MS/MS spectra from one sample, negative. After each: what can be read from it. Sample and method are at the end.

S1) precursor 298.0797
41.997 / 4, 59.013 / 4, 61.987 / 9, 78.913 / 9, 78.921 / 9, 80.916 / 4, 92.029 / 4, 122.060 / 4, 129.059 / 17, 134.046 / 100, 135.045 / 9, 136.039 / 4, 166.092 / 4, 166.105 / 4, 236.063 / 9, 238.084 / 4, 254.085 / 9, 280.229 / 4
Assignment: Unassigned. Observed at 1.6 min.

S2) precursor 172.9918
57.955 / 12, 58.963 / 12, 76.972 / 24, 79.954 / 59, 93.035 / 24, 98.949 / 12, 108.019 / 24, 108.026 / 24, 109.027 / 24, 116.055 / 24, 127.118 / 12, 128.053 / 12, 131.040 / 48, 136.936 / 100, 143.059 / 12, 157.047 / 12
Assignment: Best ion formula, uncertain: C6H5O4S-. Some main peaks are unassigned, so the spectrum may be mixed. The spectrum may be mixed. Observed at 1.6 min.

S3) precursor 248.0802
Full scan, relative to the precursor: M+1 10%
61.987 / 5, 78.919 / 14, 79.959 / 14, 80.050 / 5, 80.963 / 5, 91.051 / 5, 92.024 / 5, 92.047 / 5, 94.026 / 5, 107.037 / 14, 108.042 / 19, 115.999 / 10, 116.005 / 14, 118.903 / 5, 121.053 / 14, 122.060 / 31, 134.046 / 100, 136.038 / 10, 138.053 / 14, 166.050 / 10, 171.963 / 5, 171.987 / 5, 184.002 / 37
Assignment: Ion C10H10N5O3-, likely [M-H]- of C10H11N5O3; structure open. A better scan would help confirm this. Observed at 1.6 min.
Peak assignments: 80.050 C5H6N-; 92.024 C4H2N3-; 107.037 C4H3N4-; 166.050 C8H8NO3- loss of C2H2N4
Possible structures for C10H11N5O3 [M-H]- (probability): Nc1ncnc2c1ncn2C1OC(CO)C2OC21 0.09; 5-(6-aminopurin-9-yl)-3-hydroxyoxolane-2-carbaldehyde, Nc1ncnc2c1ncn2C1CC(O)C(C=O)O1 0.06; Nc1ncnc2c3n(nc12)CC1OC3C(O)C1O 0.06; 8,5'-Cyclo-2'-deoxyadenosine, Nc1ncnc2c1nc1n2C2CC(O)C(O2)C1O 0.05; 5-(6-aminopurin-9-yl)-4-hydroxyoxolane-2-carbaldehyde, Nc1ncnc2c1ncn2C1OC(C=O)CC1O 0.03; other 0.71

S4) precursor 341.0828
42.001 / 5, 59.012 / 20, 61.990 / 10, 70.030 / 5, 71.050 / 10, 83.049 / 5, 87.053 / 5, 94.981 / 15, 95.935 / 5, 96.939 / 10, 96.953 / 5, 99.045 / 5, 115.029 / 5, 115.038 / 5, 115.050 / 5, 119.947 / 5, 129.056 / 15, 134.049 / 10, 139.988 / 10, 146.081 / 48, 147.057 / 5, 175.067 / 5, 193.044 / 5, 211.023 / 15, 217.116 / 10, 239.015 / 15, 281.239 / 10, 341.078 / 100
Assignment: Fragments with one fitting formula: 146.081 C6H12NO3-, 115.050 C4H7N2O2-, 70.030 C3H4NO-. Observed at 1.6 min.

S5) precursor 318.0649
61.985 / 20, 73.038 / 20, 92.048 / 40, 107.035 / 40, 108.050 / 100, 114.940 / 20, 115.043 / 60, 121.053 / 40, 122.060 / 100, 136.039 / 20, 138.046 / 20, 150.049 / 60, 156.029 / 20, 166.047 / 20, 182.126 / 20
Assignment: Likely 5'-methylthioadenosine, CSCC1OC(n2cnc3c(N)ncnc32)C(O)C1O or a close isomer (C11H15N5O3S, [M+Na-2H]-). This ion alone may not settle the call. The spectrum may be mixed. Observed at 1.6 min.
Peak assignments: 92.048 C4H7NNa-; 108.050 C3H10NOS-; 156.029 C5H3N5Na-

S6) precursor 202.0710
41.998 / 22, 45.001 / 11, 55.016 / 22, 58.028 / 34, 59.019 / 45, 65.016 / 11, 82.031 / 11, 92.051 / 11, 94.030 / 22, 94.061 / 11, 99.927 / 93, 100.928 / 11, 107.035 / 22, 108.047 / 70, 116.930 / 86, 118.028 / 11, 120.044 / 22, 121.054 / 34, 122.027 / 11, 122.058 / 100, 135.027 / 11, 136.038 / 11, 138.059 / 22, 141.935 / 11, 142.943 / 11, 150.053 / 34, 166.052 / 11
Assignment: Best ion formula, uncertain: C8H12NO5-. Some main peaks are unassigned, so the spectrum may be mixed. The spectrum may be mixed. Observed at 1.7 min.

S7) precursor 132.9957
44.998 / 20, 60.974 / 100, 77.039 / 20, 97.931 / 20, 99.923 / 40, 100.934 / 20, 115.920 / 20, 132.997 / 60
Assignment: Reads as inorganic or metal-containing ion. The spectrum may be mixed. Observed at 1.7 min.

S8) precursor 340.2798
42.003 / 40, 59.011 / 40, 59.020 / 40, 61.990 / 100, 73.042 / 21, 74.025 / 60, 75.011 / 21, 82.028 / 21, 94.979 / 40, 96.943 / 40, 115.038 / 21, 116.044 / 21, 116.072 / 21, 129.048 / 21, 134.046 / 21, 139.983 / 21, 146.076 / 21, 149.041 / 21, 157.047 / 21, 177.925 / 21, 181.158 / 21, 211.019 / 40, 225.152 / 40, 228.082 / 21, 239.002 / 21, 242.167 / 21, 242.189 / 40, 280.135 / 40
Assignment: Fragments with one fitting formula: 116.072 C5H10NO2-, 74.025 C2H4NO2-, 73.042 C2H5N2O-. Possible markers: 74.025 (glycinate). The spectrum may be mixed. Observed at 1.8 min.

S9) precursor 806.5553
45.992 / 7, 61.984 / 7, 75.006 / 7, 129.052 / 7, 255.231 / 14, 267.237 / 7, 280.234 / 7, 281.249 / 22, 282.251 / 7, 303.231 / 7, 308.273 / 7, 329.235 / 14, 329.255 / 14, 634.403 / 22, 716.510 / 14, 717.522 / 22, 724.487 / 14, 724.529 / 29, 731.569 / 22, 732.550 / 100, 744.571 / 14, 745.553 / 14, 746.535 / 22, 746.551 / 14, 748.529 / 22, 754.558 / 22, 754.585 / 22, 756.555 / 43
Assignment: Best ion formula, uncertain: C42H81NO11P-. Observed at 1.8 min.
Peak assignments: 255.231 C16H31O2-; 281.249 C18H33O2-; 303.231 C20H31O2-; 329.235 C18H33O5-; 724.487 C40H71NO8P- loss of C2H10O3; 724.529 C41H75NO7P- loss of CH6O4; 732.550 C40H79NO8P- loss of C2H2O3; 746.535 C40H77NO9P- loss of C2H4O2

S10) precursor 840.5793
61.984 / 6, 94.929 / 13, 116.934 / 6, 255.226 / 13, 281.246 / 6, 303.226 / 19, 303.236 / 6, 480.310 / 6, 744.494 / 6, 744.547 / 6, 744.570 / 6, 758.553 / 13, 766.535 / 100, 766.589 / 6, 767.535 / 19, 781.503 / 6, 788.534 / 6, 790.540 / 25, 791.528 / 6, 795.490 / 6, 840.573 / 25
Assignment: Ion C46H83NO10P-, likely [M+CH3COO]- of C44H80NO8P; structure open. Likely class: Glycerophospholipids. The spectrum may be mixed. Observed at 1.9 min.
Peak assignments: 281.246 C18H33O2-; 480.310 C23H47NO7P-; 744.494 C43H71NO7P- loss of C3H12O3; 744.570 C45H79NO5P- loss of CH4O5; 766.535 C43H77NO8P- loss of C3H6O2; 781.503 C43H74O10P- loss of C3H9N; 791.528 C45H76O9P- loss of CH7NO; 840.573 precursor

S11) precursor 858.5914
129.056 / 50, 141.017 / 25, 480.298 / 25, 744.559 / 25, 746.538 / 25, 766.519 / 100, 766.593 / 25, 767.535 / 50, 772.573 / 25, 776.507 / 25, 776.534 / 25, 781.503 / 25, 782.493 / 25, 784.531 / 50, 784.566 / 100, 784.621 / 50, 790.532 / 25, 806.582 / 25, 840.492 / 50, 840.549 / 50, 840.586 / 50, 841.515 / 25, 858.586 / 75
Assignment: Neutral losses: H2O to 840.586. The spectrum may be mixed. Observed at 1.9 min.

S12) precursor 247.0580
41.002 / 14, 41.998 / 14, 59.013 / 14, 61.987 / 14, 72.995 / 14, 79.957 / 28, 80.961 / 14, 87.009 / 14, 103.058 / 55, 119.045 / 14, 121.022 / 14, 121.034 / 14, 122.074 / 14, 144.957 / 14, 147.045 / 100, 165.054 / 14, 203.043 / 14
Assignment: Fragments with one fitting formula: 87.009 C3H3O3-, 59.013 C2H3O2-, 41.002 C2HO-. The spectrum may be mixed. Observed at 1.9 min.

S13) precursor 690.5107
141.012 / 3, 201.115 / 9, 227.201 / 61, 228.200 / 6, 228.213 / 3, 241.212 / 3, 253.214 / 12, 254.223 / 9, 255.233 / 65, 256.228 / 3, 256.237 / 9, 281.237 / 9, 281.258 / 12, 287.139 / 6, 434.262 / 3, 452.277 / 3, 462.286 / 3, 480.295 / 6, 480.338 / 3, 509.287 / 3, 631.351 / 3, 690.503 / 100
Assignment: Ion C37H73NO8P-, likely [M-H]- of C37H74NO8P; structure open. Likely class: Glycerophospholipids. A better scan would help confirm this. Observed at 2.0 min.
Peak assignments: 227.201 C14H27O2-; 255.233 C16H31O2-; 256.228 C15H30NO2-; 287.139 C14H24O4P-; 452.277 C21H43NO7P-; 690.503 precursor

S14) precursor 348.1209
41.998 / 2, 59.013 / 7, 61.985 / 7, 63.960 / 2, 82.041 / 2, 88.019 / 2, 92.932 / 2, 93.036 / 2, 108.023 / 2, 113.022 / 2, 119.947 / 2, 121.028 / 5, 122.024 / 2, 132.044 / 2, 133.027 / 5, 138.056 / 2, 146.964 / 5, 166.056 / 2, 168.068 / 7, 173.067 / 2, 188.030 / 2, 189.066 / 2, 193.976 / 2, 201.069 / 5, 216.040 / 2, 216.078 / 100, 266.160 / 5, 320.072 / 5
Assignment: Best ion formula, uncertain: C16H18N3O6-. A better scan would help confirm this. Observed at 2.0 min.
Peak assignments: 59.013 C2H3O2-; 168.068 C8H10NO3-; 216.078 C11H10N3O2-

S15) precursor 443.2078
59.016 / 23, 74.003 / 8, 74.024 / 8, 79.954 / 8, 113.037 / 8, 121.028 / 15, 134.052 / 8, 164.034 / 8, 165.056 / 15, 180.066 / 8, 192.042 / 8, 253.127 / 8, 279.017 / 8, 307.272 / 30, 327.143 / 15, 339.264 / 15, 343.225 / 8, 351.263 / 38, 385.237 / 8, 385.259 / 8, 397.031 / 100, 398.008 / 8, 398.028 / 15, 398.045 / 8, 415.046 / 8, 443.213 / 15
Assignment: Best ion formula, uncertain: C25H31O7-. Some main peaks are unassigned, so the spectrum may be mixed. The spectrum may be mixed. Observed at 2.1 min.

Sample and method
Sample origin: Homo sapiens
Instrument: ABI Sciex 6600 TripleTOF
Strain: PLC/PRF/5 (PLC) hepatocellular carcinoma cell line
Genotype: wild type
Material: Cultured cells
Sample: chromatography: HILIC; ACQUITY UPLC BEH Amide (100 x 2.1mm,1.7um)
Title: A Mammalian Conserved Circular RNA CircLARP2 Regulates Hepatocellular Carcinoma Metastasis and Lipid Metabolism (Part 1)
